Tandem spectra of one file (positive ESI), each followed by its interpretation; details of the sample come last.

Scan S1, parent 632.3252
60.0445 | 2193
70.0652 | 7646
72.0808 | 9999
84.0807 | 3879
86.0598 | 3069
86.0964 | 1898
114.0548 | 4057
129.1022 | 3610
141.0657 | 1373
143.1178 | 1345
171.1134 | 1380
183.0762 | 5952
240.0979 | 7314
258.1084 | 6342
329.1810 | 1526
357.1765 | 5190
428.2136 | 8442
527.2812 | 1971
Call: By mass alone: 171.1134 C8H15N2O2+, 143.1178 C7H15N2O+, 141.0657 C6H9N2O2+, 129.1022 C6H13N2O+, 114.0548 C5H8NO2+, 86.0964 C5H12N+, 86.0598 C4H8NO+, 84.0807 C5H10N+, 72.0808 C4H10N+, 70.0652 C4H8N+, 60.0445 C2H6NO+. Commonly read as 86.0964 (leucine or isoleucine immonium), 84.0807 (lysine or pipecolate immonium), 70.0652 (proline immonium), though other structures fit. Formula candidates: C26H46N7O11+, score 0.18. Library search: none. It comes off at 223 s.

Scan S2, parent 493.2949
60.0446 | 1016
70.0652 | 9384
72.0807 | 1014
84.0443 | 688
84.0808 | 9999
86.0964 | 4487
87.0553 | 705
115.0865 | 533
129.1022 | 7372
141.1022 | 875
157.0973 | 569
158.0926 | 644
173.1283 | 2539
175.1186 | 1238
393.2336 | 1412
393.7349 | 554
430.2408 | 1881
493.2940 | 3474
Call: By mass alone: 173.1283 C8H17N2O2+, 158.0926 C6H12N3O2+, 157.0973 C7H13N2O2+, 141.1022 C7H13N2O+, 129.1022 C6H13N2O+, 115.0865 C5H11N2O+, 87.0553 C3H7N2O+, 86.0964 C5H12N+, 84.0808 C5H10N+, 84.0443 C4H6NO+, 72.0807 C4H10N+, 70.0652 C4H8N+, 60.0446 C2H6NO+. Commonly read as 86.0964 (leucine or isoleucine immonium), 84.0808 (lysine or pipecolate immonium), 70.0652 (proline immonium), though other structures fit. No formula scored well. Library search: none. It comes off at 195 s.

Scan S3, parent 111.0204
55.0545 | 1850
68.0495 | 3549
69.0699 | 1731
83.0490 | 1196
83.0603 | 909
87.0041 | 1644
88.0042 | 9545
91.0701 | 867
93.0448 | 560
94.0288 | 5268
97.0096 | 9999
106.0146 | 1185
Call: No formula scored well. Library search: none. It comes off at 163 s.

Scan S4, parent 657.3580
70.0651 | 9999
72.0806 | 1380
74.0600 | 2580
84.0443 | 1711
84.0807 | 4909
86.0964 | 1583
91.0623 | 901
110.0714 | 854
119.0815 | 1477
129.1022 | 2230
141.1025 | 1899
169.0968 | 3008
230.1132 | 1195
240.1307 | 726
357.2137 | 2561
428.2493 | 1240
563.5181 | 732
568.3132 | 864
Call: Tentative composition C30H54N2NaO12+. This ion alone may not settle the call. It comes off at 204 s.
Peak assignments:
- 70.0651 = C4H8N+
- 72.0806 = C4H10N+
- 74.0600 = C3H8NO+
- 84.0443 = C4H6NO+
- 84.0807 = C5H10N+
- 86.0964 = C5H12N+
- 119.0815 = C4H11N2O2+
- 129.1022 = C6H13N2O+
- 141.1025 = C7H13N2O+
- 169.0968 = C8H13N2O2+
- 357.2137 = C19H30N2NaO3+
- 428.2493 = C18H38NO10+
- 568.3132 = C29H46NO10+ loss of CH8NNaO2

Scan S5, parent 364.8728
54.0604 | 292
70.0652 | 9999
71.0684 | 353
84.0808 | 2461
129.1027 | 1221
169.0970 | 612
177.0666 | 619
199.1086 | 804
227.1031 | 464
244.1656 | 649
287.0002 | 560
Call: By mass alone: 129.1027 C6H13N2O+, 84.0808 C5H10N+, 70.0652 C4H8N+. Commonly read as 84.0808 (lysine or pipecolate immonium), 70.0652 (proline immonium), though other structures fit. No formula scored well. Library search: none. It comes off at 158 s.

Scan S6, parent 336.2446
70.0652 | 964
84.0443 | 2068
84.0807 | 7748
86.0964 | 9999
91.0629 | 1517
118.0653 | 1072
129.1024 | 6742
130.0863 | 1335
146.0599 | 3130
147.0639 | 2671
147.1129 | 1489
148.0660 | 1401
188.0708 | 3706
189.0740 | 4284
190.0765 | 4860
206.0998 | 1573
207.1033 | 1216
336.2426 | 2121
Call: By mass alone: 147.1129 C6H15N2O2+, 130.0863 C6H12NO2+, 129.1024 C6H13N2O+, 118.0653 C8H8N+, 86.0964 C5H12N+, 84.0807 C5H10N+, 84.0443 C4H6NO+, 70.0652 C4H8N+. Commonly read as 86.0964 (leucine or isoleucine immonium), 84.0807 (lysine or pipecolate immonium), 84.0443 (glutamate or glutamine fragment), though other structures fit. No formula scored well. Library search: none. It comes off at 218 s.

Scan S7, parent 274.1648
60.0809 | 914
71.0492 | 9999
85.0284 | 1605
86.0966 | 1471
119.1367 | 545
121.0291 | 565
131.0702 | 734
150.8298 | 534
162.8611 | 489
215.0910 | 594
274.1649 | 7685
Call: Ion C13H24NO5+, likely [M+H]+ of C13H23NO5; structure open. It comes off at 130 s.
Peak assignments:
- 60.0809 = C3H10N+
- 71.0492 = C4H7O+
- 85.0284 = C4H5O2+
- 86.0966 = C5H12N+
- 121.0291 = C7H5O2+
- 131.0702 = C6H11O3+
- 215.0910 = C10H15O5+ loss of C3H9N
- 274.1649 = C13H24NO5+ (precursor)

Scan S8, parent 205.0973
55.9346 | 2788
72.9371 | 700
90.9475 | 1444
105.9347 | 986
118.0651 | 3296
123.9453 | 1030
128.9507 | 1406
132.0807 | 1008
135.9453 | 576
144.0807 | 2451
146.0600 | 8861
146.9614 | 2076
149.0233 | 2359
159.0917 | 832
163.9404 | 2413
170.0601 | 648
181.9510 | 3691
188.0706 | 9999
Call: [M+H]+ of C11H12N2O2; a weak lead is Tryptophan, NC(Cc1c[nH]c2ccccc12)C(=O)O or something close to it. A better scan would help confirm this. It comes off at 139 s.
Candidates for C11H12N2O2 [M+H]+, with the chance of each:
- Tryptophan, NC(Cc1c[nH]c2ccccc12)C(=O)O, p=0.47
- other, p=0.53
Peak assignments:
- 118.0651 = C8H8N+ loss of C3H5NO2
- 132.0807 = C9H10N+ loss of C2H3NO2
- 144.0807 = C10H10N+ loss of CH3NO2
- 146.0600 = C9H8NO+ loss of C2H5NO
- 159.0917 = C10H11N2+ loss of CH2O2
- 170.0601 = C11H8NO+ loss of H2O + NH3
- 188.0706 = C11H10NO2+ loss of NH3

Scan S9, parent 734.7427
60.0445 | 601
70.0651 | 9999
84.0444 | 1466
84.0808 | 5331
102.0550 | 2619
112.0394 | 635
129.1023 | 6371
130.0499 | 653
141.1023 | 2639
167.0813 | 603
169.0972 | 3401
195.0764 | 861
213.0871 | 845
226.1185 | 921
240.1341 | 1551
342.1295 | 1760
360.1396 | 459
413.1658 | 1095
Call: By mass alone: 169.0972 C8H13N2O2+, 167.0813 C8H11N2O2+, 141.1023 C7H13N2O+, 130.0499 C5H8NO3+, 129.1023 C6H13N2O+, 112.0394 C5H6NO2+, 102.0550 C4H8NO2+, 84.0808 C5H10N+, 84.0444 C4H6NO+, 70.0651 C4H8N+, 60.0445 C2H6NO+. Commonly read as 84.0808 (lysine or pipecolate immonium), 70.0651 (proline immonium), though other structures fit. No formula scored well. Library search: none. It comes off at 199 s.

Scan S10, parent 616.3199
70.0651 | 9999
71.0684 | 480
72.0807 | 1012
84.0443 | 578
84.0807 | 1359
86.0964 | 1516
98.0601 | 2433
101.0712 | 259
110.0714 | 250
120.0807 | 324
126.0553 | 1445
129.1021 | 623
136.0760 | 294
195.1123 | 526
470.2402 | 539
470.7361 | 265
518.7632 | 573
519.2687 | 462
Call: By mass alone: 129.1021 C6H13N2O+, 126.0553 C6H8NO2+, 98.0601 C5H8NO+, 86.0964 C5H12N+, 84.0807 C5H10N+, 84.0443 C4H6NO+, 72.0807 C4H10N+, 70.0651 C4H8N+. Commonly read as 86.0964 (leucine or isoleucine immonium), 70.0651 (proline immonium), though other structures fit. No formula scored well. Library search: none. It comes off at 227 s.

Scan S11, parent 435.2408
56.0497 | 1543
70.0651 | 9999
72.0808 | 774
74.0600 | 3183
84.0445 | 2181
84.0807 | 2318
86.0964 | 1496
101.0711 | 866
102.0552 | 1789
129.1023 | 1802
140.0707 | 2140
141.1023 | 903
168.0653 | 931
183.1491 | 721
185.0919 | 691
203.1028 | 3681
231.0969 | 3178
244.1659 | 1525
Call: By mass alone: 168.0653 C8H10NO3+, 141.1023 C7H13N2O+, 140.0707 C7H10NO2+, 129.1023 C6H13N2O+, 102.0552 C4H8NO2+, 101.0711 C4H9N2O+, 86.0964 C5H12N+, 84.0807 C5H10N+, 84.0445 C4H6NO+, 74.0600 C3H8NO+, 72.0808 C4H10N+, 70.0651 C4H8N+, 56.0497 C3H6N+. Commonly read as 84.0807 (lysine or pipecolate immonium), 84.0445 (glutamate or glutamine fragment), 70.0651 (proline immonium), though other structures fit. No formula scored well. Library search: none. It comes off at 198 s.

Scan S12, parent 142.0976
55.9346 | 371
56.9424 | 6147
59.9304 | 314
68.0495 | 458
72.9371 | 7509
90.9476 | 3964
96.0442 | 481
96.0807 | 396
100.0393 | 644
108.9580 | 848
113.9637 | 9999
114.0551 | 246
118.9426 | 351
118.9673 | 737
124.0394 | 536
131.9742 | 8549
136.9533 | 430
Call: Reads as inorganic or metal-containing ion. It comes off at 83 s.

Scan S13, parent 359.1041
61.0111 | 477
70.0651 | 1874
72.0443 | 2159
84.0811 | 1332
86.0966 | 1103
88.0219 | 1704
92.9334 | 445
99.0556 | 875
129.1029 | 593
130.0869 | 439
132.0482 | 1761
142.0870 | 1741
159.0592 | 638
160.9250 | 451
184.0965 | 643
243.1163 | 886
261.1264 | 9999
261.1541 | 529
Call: Likely Phosphopantetheine, CC(C)(COP(=O)(O)O)C(O)C(=O)NCCC(=O)NCCS (C11H23N2O7PS, [M+H]+). It comes off at 181 s.
Candidates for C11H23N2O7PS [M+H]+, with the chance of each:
- Phosphopantetheine, CC(C)(COP(=O)(O)O)C(O)C(=O)NCCC(=O)NCCS, p=0.78
- other, p=0.22
Peak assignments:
- 61.0111 = C2H5S+
- 70.0651 = C4H8N+
- 72.0443 = C3H6NO+
- 84.0811 = C5H10N+
- 86.0966 = C5H12N+
- 88.0219 = C3H6NS+
- 99.0556 = C4H7N2O+
- 129.1029 = C6H13N2O+
- 130.0869 = C6H12NO2+
- 132.0482 = C5H10NOS+ from *CCC(=O)NCCS
- 142.0870 = C7H12NO2+
- 159.0592 = C6H11N2OS+
- 184.0965 = C9H14NO3+
- 261.1264 = C11H21N2O3S+ from *CC(C)(C)C(O)C(=O)NCCC(=O)NCCS

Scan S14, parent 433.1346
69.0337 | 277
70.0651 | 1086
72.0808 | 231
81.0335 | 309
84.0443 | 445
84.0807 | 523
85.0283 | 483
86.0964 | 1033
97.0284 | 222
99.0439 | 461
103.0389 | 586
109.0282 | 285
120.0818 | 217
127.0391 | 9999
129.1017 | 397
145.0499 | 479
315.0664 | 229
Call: By mass alone: 127.0391 C6H7O3+, 103.0389 C4H7O3+, 86.0964 C5H12N+, 84.0807 C5H10N+, 70.0651 C4H8N+. No formula scored well. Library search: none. It comes off at 219 s.

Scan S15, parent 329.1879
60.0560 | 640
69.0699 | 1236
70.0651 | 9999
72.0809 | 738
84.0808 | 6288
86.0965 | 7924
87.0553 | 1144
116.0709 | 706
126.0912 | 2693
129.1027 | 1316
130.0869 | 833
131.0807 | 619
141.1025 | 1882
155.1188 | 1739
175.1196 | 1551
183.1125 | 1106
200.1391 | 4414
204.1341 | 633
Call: By mass alone: 141.1025 C7H13N2O+, 129.1027 C6H13N2O+, 126.0912 C7H12NO+, 116.0709 C5H10NO2+, 87.0553 C3H7N2O+, 86.0965 C5H12N+, 84.0808 C5H10N+, 72.0809 C4H10N+, 70.0651 C4H8N+, 69.0699 C5H9+. Commonly read as 86.0965 (leucine or isoleucine immonium), 84.0808 (lysine or pipecolate immonium), 70.0651 (proline immonium), though other structures fit. No formula scored well. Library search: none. It comes off at 179 s.

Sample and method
Organism: Mus musculus
Acquired on: Q Exactive
Sample metadata: extract: 70% methanol; material: ileum
Title: BAAT knockout mouse metabolome
MassIVE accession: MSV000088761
